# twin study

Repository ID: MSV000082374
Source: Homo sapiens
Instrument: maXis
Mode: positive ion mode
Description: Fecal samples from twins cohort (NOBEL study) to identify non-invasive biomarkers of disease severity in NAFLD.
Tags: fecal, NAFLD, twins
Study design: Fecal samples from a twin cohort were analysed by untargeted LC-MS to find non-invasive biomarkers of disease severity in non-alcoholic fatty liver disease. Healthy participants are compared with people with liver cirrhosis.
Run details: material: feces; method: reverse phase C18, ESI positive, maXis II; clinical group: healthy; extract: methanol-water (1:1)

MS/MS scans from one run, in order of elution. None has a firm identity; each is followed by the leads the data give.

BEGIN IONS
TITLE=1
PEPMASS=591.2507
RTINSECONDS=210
574.2428 232
573.2402 669
555.2261 80 C33H32FN2O5+
549.2022 98 C30H30FN2O7+
531.1923 165
439.2096 277
438.2076 999
437.1953 75
436.1920 352
422.1414 140 C23H22N2O6+•
309.1450 123
308.1440 488 C20H19FNO+
296.1469 80
294.1252 146
292.0774 244
236.0869 84
224.0880 87
209.0821 72
END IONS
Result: Likely formula C33H35FN2O7 ([M+H]+, ion C33H36FN2O7+).

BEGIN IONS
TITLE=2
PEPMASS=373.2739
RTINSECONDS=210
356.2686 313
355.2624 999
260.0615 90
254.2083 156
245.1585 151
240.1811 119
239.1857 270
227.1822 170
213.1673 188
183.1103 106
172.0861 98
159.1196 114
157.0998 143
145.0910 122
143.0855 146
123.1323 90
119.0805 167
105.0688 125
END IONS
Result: The ion is C24H37O3+.

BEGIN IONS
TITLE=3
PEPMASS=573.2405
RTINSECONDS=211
573.2396 684 C33H34FN2O6+ precursor
531.1958 87
443.1761 47
439.2110 242
438.2082 999
437.1927 46 C26H29O6+
436.1943 163 C25H28N2O5+•
422.1430 76
309.1487 75
308.1445 309
306.1288 97
294.1285 90 C19H17FNO+
292.0774 58
280.1510 51 C15H22NO4+
266.0974 64
238.1023 66 C16H13FN+
209.0766 57 C6H13N2O6+
109.0441 62 C7H6F+
END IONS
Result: Likely formula C33H33FN2O6 ([M+H]+, ion C33H34FN2O6+).

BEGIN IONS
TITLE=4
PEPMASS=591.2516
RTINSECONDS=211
574.2429 185
573.2383 656 C33H34FN2O6+
439.2123 241
438.2091 999
436.1896 298
422.1396 212
309.1472 246
308.1436 775 C20H19FNO+
294.1309 204
292.0758 492 C18H11FNO2+
266.0948 145
264.0805 132
238.1031 144
236.0907 200
224.0859 178 C15H11FN+
222.0703 131 C15H9FN+
209.0737 148 C15H10F+
109.0458 124
END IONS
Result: Best ion formula, uncertain: C33H36FN2O7+. This scan alone may not settle the call.

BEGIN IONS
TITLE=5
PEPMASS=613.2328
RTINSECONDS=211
613.2319 999 C33H35FN2NaO7+ precursor
611.2064 45
610.2236 53
571.1879 104
570.1782 193
543.1615 45
482.1513 74
481.1569 61
463.1378 56
462.1343 226
438.2138 40
424.1152 90
423.1091 239 C24H17FN2NaO3+
388.1234 58
372.0613 44 C20H12FNNaO4+
370.1303 47
308.1447 73
292.0770 78
END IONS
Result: Best ion formula, uncertain: C33H35FN2NaO7+. This ion alone may not settle the call.

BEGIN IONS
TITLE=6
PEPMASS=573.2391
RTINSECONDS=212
573.2396 911 C33H34FN2O6+ precursor
439.2060 143
438.2079 999
436.1949 155
308.1435 636 C20H19FNO+
306.1269 196
294.1291 161
292.0761 242 C18H11FNO2+
290.1341 241
280.1490 108 C19H19FN+
278.1366 144
266.0930 119
264.0830 108 C13H14NO5+
250.1005 157 C17H13FN+
236.0886 110 C12H14NO4+
209.0730 135
196.0679 160
109.0446 149 C7H6F+
END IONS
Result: Likely formula C33H33FN2O6 ([M+H]+, ion C33H34FN2O6+).

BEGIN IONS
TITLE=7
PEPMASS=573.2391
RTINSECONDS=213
573.2343 999 C33H34FN2O6+ precursor
439.2135 122
438.2066 720
436.1882 179
316.1056 134
309.1521 115
308.1445 298
292.0730 215
291.1396 108 C20H18FN+•
290.1324 435 C20H17FN+
288.1171 151 C20H15FN+
278.1359 193 C15H20NO4+
277.1218 99
275.1046 102
274.1003 98 C19H13FN+
250.1024 249 C17H13FN+
236.0854 94 C16H11FN+
203.0795 101 C11H11N2O2+
END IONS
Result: Best ion formula, uncertain: C33H34FN2O6+. This scan alone may not settle the call.

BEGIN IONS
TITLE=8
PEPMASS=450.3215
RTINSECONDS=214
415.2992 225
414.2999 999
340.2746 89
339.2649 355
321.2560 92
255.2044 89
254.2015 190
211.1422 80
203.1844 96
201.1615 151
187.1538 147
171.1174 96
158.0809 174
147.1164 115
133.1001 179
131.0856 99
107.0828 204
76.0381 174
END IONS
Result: The ion is C26H44NO5+.

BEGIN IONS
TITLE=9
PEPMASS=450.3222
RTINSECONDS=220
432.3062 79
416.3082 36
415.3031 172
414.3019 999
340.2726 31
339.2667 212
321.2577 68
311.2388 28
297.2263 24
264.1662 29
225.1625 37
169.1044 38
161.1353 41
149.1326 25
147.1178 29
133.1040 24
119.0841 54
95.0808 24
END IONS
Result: The ion is C26H44NO5+. This scan alone may not settle the call.

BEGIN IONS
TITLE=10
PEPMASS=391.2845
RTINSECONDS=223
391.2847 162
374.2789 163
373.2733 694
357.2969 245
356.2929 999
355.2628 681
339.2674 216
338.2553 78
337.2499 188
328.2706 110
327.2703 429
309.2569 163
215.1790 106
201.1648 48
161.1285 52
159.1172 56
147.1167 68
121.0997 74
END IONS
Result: The ion is C24H39O4+.

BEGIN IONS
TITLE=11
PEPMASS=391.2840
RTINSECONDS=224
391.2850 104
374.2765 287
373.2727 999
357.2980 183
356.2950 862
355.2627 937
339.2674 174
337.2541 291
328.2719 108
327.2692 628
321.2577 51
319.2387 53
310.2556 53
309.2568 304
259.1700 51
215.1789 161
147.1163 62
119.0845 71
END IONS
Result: Likely 12-Ketolithocholic acid, CC(CCC(=O)O)C1CCC2C3CCC4CC(O)CCC4(C)C3CC(=O)C12C or a close isomer (C24H38O4, [M+H]+).

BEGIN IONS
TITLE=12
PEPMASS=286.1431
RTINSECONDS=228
286.1430 999 C17H20NO3+ precursor
233.1380 34
202.0576 211
201.0530 713 C12H9O3+
189.0593 40
181.2182 40
174.0707 47
173.0572 47
173.0284 34
171.0443 52
159.0430 93 C10H7O2+
159.0132 42
150.0891 39
147.0461 36
143.0500 211
135.0411 262
115.0540 425 C9H7+
112.0788 39
END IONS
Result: The ion is C17H20NO3+. Likely class: Benzodioxoles. This scan alone may not settle the call.

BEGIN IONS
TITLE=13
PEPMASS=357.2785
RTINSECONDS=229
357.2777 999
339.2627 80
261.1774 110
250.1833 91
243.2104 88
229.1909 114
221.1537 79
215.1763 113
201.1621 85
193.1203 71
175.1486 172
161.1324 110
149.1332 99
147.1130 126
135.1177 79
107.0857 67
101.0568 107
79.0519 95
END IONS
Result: The ion is C24H37O2+.

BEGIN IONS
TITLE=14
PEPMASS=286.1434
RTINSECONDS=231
286.1437 704 C17H20NO3+ precursor
226.1051 106
202.0834 151
202.0567 223
201.0544 999 C12H9O3+
174.9576 87
173.0564 148
172.0480 98
171.0439 231 C11H7O2+
151.0973 208 C9H13NO+•
145.0645 125 C10H9O+
143.0486 208 C10H7O+
135.0446 352
117.0712 87
115.0513 586
112.0763 79
106.0841 87
103.0534 83 C8H7+
END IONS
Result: Tentatively Piperine, O=C(C=CC=Cc1ccc2c(c1)OCO2)N1CCCCC1 (C17H19NO3, [M+H]+). Likely class: Benzodioxoles. This scan alone may not settle the call.
Candidates for C17H19NO3 [M+H]+, with the chance of each: Piperine, O=C(C=CC=Cc1ccc2c(c1)OCO2)N1CCCCC1 0.54; 5-(1,3-benzodioxol-5-yl)-N-cyclopentylpenta-2,4-dienamide, O=C(C=CC=Cc1ccc2c(c1)OCO2)NC1CCCC1 0.04; CC1CCCN1C(=O)C=CC=Cc1ccc2c(c1)OCO2 0.03; other 0.39

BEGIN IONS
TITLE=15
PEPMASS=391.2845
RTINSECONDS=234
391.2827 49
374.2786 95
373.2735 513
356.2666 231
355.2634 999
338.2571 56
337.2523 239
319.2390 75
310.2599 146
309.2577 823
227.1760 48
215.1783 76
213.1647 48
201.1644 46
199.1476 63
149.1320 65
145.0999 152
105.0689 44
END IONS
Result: The ion is C24H39O4+. This scan alone may not settle the call.

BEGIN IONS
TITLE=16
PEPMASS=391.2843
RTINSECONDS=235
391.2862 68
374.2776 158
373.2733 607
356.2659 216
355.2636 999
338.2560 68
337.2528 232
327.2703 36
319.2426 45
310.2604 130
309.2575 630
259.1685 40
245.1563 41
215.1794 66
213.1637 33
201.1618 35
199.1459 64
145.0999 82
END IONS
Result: The ion is C24H39O4+. This scan alone may not settle the call.

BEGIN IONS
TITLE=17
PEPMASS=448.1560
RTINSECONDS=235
361.1061 242
360.1023 964 C22H15FNO3+
332.1047 70
320.1081 225
313.1188 112 C22H17O2+
296.1161 131
295.1118 360 C19H16FO2+
269.0624 195
215.0647 147
214.0665 524
213.0715 316
197.0730 129
196.0659 112 C14H9F+•
183.0616 97
166.0673 67
123.0225 999
110.0579 371
108.0412 204
END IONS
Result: Best ion formula, uncertain: C26H23FNO5+.

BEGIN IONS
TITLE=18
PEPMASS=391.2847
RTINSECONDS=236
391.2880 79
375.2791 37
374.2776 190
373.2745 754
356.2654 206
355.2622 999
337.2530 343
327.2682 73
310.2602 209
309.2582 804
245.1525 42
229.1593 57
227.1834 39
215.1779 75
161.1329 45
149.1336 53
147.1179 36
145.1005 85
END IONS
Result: The ion is C24H39O4+. This scan alone may not settle the call.

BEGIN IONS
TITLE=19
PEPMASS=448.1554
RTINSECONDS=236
361.1122 276
360.1017 474 C22H15FNO3+
332.1080 158
320.0983 143 C24H13F+•
296.1172 116
295.1125 438 C19H16FO2+
269.0598 540 C16H10FO3+
241.0660 156
214.0637 679
197.0814 195
196.0693 310
183.0617 96
124.0274 98
123.0231 999 C7H4FO+
110.0590 374 C6H8NO+
108.0435 228 C6H6NO+
105.0340 98 C4H6FO2+
100.0728 108
END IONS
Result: Best ion formula, uncertain: C26H23FNO5+.

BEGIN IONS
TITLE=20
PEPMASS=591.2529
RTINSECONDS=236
589.2365 999
574.2480 148
573.2411 497
454.1913 175 C30H27FO3+•
443.1732 144
438.2047 523
436.1918 171
309.1485 244
308.1456 631 C16H22NO5+
296.1407 179
294.1302 354 C15H20NO5+
292.0774 350
266.0986 208 C13H16NO5+
264.0851 187
224.0855 218 C15H11FN+
185.0741 266 C13H10F+
165.0700 147 C10H10FO+
109.0448 283 C7H6F+
END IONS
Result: Best ion formula, uncertain: C33H36FN2O7+. This scan alone may not settle the call.

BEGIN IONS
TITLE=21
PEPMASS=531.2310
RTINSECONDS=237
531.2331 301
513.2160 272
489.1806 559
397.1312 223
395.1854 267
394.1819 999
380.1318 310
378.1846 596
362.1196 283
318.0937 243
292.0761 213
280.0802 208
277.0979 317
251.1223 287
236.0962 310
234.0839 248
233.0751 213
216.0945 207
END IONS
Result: Mass differences fit H2O to 513.2160, C3H6 to 489.1806. No confident formula. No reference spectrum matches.

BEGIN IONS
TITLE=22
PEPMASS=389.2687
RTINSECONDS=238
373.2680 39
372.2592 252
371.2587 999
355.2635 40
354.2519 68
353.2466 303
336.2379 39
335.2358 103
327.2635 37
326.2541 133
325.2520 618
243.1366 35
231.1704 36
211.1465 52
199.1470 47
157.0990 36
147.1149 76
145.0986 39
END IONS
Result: The ion is C24H37O4+. This scan alone may not settle the call.

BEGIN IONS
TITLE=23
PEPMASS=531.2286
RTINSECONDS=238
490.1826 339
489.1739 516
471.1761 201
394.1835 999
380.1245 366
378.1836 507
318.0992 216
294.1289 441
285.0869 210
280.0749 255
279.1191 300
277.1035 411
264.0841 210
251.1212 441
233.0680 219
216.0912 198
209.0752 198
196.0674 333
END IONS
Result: No confident formula. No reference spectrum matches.

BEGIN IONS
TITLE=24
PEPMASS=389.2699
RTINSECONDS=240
373.2735 76
372.2609 275
371.2564 999 C24H35O3+
355.2590 64
354.2506 86
353.2483 434
335.2378 90
326.2517 136
325.2514 721 C23H33O+
307.2409 85 C23H31+
259.1706 51
231.1689 72
213.1697 56
199.1471 68 C15H19+
197.1321 59 C15H17+
169.1032 42
143.0813 36
95.0805 58
END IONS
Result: Tentatively 3,12-Diketocholanic acid, CC(CCC(=O)O)C1CCC2C3CCC4CC(=O)CCC4(C)C3CC(=O)C12C or a related isomer (C24H36O4, [M+H]+). Likely class: Steroids and steroid derivatives.
Candidates for C24H36O4 [M+H]+, with the chance of each: 3,12-Diketocholanic acid, CC(CCC(=O)O)C1CCC2C3CCC4CC(=O)CCC4(C)C3CC(=O)C12C 0.32; 7,12-Dioxo-5beta-cholan-24-oic acid, CC(CCC(=O)O)C1CCC2C3C(=O)CC4CCCCC4(C)C3CC(=O)C12C 0.05; other 0.63

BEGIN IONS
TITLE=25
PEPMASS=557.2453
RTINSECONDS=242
557.2443 544 C33H34FN2O5+ precursor
439.2126 176
438.2086 999
436.1903 308
309.1426 132 C15H21N2O5+
308.1428 569
306.1267 188
294.1300 321 C15H20NO5+
292.0750 246
280.1499 124
278.1308 185 C19H17FN+
264.0838 173 C13H14NO5+
238.1042 196 C12H16NO4+
236.0928 145
235.0794 107
224.0863 121 C15H11FN+
209.0728 104
109.0430 178 C7H6F+
END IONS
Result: Likely formula C33H33FN2O5 ([M+H]+, ion C33H34FN2O5+).
Candidates for C33H33FN2O5 [M+H]+, with the chance of each: CC(C)C1(C(=O)Nc2ccccc2)C(=O)N(CCC2CC(O)CC(=O)O2)C(c2ccc(F)cc2)=C1c1ccccc1 0.20; CC(C)c1c(OC(=O)Nc2ccccc2)c(-c2ccccc2)c(-c2ccc(F)cc2)n1CCC1CC(O)CC(=O)O1 0.06; other 0.74
